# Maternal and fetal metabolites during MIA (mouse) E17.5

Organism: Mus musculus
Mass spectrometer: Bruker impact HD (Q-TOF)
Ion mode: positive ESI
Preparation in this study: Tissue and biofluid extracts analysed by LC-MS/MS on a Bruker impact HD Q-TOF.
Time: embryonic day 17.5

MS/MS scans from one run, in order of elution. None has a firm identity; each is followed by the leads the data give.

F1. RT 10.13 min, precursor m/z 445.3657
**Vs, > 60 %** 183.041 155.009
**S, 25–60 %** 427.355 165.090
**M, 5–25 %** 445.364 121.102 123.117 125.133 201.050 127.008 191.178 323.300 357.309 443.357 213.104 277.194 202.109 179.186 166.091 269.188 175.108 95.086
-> The ion is C29H49O3+. This scan alone may not settle the call. Much of the strong signal is not assigned to this ion.

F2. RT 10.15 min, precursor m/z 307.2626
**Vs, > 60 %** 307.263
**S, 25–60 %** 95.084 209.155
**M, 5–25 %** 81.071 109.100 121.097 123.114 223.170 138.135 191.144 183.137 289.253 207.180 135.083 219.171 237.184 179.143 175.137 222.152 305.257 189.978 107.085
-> The ion is C20H35O2+.

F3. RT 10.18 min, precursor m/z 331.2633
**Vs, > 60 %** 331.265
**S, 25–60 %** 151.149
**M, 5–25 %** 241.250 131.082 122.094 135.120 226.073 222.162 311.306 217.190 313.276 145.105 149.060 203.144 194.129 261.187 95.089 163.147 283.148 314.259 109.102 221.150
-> Fragments with one fitting formula: 163.147 C12H19+.

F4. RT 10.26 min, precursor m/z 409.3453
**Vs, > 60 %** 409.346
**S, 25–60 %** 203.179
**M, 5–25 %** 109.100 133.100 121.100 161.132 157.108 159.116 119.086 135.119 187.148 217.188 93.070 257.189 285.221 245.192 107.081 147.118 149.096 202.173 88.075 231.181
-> Ion formula probably C29H45O+. (p = 0.83).
Peaks: 93.070 C7H9+; 109.100 C8H13+; 119.086 C9H11+; 121.100 C9H13+; 133.100 C10H13+; 149.096 C10H13O+; 159.116 C12H15+; 161.132 C12H17+; 187.148 C14H19+; 203.179 C15H23+; 257.189 C18H25O+ (loss of C11H20); 285.221 C20H29O+ (loss of C9H16); 409.346 C29H45O+ precursor

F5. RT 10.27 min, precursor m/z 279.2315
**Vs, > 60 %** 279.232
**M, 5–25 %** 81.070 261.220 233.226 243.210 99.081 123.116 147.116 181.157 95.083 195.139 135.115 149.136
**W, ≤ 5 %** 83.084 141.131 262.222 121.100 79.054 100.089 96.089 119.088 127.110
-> The ion is C18H31O2+.

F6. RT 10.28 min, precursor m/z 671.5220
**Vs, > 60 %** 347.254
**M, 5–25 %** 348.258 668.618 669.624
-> Ion C40H72NaO6+, likely [2M+Na]+ of C20H36O3; structure open. This ion alone may not settle the call. (p = 0.79).
Peaks: 347.254 C20H36NaO3+

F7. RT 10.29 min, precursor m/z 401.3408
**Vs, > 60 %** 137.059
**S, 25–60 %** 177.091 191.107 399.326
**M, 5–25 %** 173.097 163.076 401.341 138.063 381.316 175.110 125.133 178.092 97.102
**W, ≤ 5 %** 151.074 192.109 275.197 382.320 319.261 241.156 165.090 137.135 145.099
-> Ion C27H45O2+, likely [M+H]+ of C27H44O2; structure open. Class: Prenol lipids. (p = 0.81).
Candidates for C27H44O2 [M+H]+, with the chance of each: CC(=CCCC(C)CCCC1(C)CCc2cc(O)cc(C)c2O1)CCCC(C)C, p=0.30; C=C(CCCC(C)CCCC(C)CCCC(C)C)CCC1=CC(=O)C=C(C)C1=O, p=0.05; other, p=0.65
Peaks: 125.133 C9H17+; 137.059 C8H9O2+; 151.074 C9H11O2+; 163.076 C10H11O2+; 177.091 C11H13O2+; 191.107 C12H15O2+; 401.341 C27H45O2+ precursor

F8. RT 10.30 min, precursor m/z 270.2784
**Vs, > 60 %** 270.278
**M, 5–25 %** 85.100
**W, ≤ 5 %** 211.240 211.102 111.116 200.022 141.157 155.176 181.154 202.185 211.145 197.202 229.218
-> Ion formula probably C17H36NO+. (p = 0.85).
Peaks: 85.100 C6H13+ (loss of C11H23NO); 111.116 C8H15+ (loss of C9H21NO); 270.278 C17H36NO+ precursor

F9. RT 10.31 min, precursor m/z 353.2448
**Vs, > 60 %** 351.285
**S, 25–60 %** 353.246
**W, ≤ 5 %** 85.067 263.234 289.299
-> The ion is C22H34NaO2+. This ion alone may not settle the call. Much of the strong signal is not assigned to this ion.

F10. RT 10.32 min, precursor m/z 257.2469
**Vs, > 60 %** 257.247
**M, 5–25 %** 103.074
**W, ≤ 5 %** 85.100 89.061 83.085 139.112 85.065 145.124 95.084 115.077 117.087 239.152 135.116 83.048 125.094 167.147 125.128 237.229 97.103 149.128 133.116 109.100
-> The ion is C16H33O2+. Possibly formed in the source.

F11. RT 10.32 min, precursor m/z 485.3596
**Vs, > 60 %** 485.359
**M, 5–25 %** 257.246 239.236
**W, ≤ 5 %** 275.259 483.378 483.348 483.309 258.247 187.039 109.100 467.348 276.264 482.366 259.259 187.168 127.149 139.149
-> Ion formula probably C29H50NaO4+. This ion alone may not settle the call. (p = 0.82).
Peaks: 109.100 C8H13+; 187.168 C11H23O2+; 239.236 C16H31O+; 257.246 C16H33O2+; 467.348 C29H48NaO3+ (loss of H2O); 485.359 C29H50NaO4+ precursor

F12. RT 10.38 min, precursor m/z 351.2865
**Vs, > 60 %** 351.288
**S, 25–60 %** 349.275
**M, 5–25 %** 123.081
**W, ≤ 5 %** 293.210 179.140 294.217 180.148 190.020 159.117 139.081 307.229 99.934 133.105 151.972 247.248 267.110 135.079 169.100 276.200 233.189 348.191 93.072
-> The ion is C20H40NaO3+. This ion alone may not settle the call.

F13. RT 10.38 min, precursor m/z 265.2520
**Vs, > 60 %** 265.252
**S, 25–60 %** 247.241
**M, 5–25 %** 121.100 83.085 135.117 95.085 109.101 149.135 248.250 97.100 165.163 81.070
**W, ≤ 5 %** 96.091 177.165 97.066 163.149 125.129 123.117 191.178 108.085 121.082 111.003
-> The ion is C18H33O+. Class: Fatty Acyls. (p = 1.00).
Peaks: 81.070 C6H9+ (loss of C12H24O); 83.085 C6H11+ (loss of C12H22O); 95.085 C7H11+ (loss of C11H22O); 97.100 C7H13+ (loss of C11H20O); 109.101 C8H13+ (loss of C10H20O); 121.100 C9H13+ (loss of C9H20O); 165.163 C12H21+ (loss of C6H12O); 247.241 C18H31+ (loss of H2O); 265.252 C18H33O+ precursor

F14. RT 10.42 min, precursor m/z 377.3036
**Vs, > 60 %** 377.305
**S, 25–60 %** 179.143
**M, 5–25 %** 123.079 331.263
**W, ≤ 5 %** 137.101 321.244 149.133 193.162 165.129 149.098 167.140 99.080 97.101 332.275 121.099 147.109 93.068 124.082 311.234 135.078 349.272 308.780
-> Ion formula probably C24H41O3+.

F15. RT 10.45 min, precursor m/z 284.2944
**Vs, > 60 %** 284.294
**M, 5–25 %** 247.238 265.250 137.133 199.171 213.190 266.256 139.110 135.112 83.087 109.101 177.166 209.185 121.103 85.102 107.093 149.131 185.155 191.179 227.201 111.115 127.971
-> Ion formula probably C18H38NO+.

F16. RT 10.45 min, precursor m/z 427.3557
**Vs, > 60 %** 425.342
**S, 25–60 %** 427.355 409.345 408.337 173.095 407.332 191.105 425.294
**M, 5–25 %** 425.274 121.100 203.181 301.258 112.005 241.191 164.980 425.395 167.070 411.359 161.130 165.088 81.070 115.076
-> The ion is C29H47O2+.

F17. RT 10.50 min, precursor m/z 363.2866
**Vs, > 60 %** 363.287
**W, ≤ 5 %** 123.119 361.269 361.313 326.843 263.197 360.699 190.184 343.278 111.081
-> The ion is C21H40NaO3+. This ion alone may not settle the call.

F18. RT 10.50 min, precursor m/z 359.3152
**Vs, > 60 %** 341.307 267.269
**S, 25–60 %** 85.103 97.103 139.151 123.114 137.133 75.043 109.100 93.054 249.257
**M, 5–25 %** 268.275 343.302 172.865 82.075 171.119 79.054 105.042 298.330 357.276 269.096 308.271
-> The ion is C21H43O4+.

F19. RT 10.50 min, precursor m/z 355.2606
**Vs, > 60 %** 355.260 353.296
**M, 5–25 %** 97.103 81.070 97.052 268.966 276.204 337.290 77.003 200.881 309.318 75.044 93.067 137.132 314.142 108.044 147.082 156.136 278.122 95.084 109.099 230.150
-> Ion formula probably C22H36NaO2+. This ion alone may not settle the call.

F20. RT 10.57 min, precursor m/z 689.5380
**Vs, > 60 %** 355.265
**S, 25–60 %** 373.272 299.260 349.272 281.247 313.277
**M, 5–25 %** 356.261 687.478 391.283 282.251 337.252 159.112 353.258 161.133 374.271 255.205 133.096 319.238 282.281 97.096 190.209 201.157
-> Fragments with one fitting formula: 133.096 C5H13N2O2+.

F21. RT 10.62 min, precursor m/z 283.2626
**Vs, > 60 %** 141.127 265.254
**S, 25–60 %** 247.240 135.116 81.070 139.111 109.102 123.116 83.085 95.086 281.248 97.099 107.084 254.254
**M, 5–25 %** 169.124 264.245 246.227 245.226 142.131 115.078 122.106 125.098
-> The ion is C18H35O2+.

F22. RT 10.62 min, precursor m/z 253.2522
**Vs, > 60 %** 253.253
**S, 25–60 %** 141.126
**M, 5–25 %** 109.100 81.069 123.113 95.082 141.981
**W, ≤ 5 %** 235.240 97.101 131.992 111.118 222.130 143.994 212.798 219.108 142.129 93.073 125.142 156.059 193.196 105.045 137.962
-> Ion formula probably C17H33O+.
